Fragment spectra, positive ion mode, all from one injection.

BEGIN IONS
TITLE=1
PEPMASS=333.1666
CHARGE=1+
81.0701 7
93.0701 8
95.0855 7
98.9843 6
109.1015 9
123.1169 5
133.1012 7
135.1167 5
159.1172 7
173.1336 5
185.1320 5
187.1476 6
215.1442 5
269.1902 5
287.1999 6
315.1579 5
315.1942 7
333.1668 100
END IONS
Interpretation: C17H26NaO5+; most likely C17H26O5 as [M+Na]+. No structure assigned. Observed at 556 s.
Peak assignments: 333.1668 = precursor; 315.1579 = C17H24NaO4+ loss of H2O; 215.1442 = C15H19O+ loss of C2H7NaO4; 187.1476 = C14H19+ loss of C3H7NaO5; 185.1320 = C14H17+ loss of C3H9NaO5; 173.1336 = C13H17+ loss of C4H9NaO5; 159.1172 = C12H15+ loss of C5H11NaO5; 135.1167 = C10H15+ loss of C7H11NaO5; 133.1012 = C10H13+; 123.1169 = C9H15+; 109.1015 = C8H13+; 95.0855 = C7H11+; 93.0701 = C7H9+; 81.0701 = C6H9+

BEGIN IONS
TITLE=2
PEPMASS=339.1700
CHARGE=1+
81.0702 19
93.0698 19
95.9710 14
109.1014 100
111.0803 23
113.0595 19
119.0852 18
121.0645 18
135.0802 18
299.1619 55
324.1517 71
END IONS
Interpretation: Fragments with one fitting formula: 119.0852 C9H11+, 109.1014 C8H13+, 93.0698 C7H9+, 81.0702 C6H9+. Observed at 557 s.

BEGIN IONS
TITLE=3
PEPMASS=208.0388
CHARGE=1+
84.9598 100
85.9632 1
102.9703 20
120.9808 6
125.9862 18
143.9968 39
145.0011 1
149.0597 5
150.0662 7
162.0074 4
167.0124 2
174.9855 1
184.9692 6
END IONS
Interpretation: Likely calcium adduct ion: CaC7H10N3O2+. Observed at 557 s.

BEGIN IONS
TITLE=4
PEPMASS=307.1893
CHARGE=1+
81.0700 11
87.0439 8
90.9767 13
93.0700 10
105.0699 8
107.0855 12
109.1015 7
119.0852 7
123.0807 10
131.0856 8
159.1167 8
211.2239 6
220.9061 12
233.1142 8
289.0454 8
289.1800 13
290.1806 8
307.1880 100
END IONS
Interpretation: Ion formula probably C18H27O4+. Observed at 556 s.
Peak assignments: 307.1880 = precursor; 289.1800 = C18H25O3+ loss of H2O; 159.1167 = C12H15+ loss of C6H12O4; 131.0856 = C10H11+ loss of C8H16O4; 123.0807 = C8H11O+ loss of C10H16O3; 119.0852 = C9H11+ loss of C9H16O4; 109.1015 = C8H13+ loss of C10H14O4; 107.0855 = C8H11+; 105.0699 = C8H9+; 93.0700 = C7H9+; 87.0439 = C4H7O2+; 81.0700 = C6H9+

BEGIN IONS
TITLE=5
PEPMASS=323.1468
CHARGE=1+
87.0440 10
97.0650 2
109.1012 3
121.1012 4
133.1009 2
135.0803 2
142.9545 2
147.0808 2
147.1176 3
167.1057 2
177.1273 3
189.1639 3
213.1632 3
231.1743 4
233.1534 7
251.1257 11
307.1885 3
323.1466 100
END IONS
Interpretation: Ion formula probably C15H24NaO6+. This scan alone may not settle the call. Observed at 555 s.
Peak assignments: 323.1466 = precursor; 251.1257 = C12H20NaO4+ loss of C3H4O2; 177.1273 = C12H17O+ loss of C3H7NaO5; 167.1057 = C10H15O2+ loss of C5H9NaO4; 147.1176 = C11H15+ loss of C4H9NaO6; 147.0808 = C10H11O+ loss of C5H13NaO5; 135.0803 = C9H11O+ loss of C6H13NaO5; 133.1009 = C10H13+ loss of C5H11NaO6; 121.1012 = C9H13+; 109.1012 = C8H13+; 97.0650 = C6H9O+; 87.0440 = C4H7O2+

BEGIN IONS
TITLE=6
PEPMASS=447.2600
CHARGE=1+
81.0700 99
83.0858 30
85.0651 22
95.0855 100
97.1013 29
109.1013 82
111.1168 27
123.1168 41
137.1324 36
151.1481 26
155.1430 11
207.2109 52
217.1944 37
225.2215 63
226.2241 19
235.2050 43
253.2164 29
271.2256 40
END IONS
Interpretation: Ion formula probably C22H39O9+. Observed at 558 s.
Peak assignments: 271.2256 = C16H31O3+ loss of C6H8O6; 253.2164 = C16H29O2+ loss of C6H10O7; 235.2050 = C16H27O+; 225.2215 = C15H29O+; 217.1944 = C16H25+; 207.2109 = C15H27+; 155.1430 = C10H19O+; 151.1481 = C11H19+; 137.1324 = C10H17+; 123.1168 = C9H15+; 111.1168 = C8H15+; 109.1013 = C8H13+; 97.1013 = C7H13+; 95.0855 = C7H11+; 85.0651 = C5H9O+; 83.0858 = C6H11+; 81.0700 = C6H9+

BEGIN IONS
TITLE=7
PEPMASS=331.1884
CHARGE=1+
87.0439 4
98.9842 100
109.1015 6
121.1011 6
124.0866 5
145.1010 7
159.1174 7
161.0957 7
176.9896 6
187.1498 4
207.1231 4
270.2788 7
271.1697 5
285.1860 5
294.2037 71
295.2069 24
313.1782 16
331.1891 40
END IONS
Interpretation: Ion formula probably C20H27O4+. This scan alone may not settle the call. Much of the strong signal is not assigned to this ion. Observed at 557 s.

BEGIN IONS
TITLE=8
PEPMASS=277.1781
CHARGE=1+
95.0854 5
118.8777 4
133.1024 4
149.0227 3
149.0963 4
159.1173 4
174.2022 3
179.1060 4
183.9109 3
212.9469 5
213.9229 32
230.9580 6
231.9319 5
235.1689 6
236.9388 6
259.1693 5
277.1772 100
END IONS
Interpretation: Mass differences fit H2O to 259.1693, C2H2O to 235.1689. Fragments with one fitting formula: 95.0854 C7H11+. Observed at 555 s.

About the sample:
Source given for the study: environmental samples
Mass spectrometer: Q Exactive
Preparation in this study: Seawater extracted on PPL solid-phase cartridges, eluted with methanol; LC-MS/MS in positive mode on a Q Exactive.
Method: positive mode
Material: seawater dissolved organic matter
Extract: PPL solid-phase extraction
Project: Marine DOM Hawaii K-Bay Survey
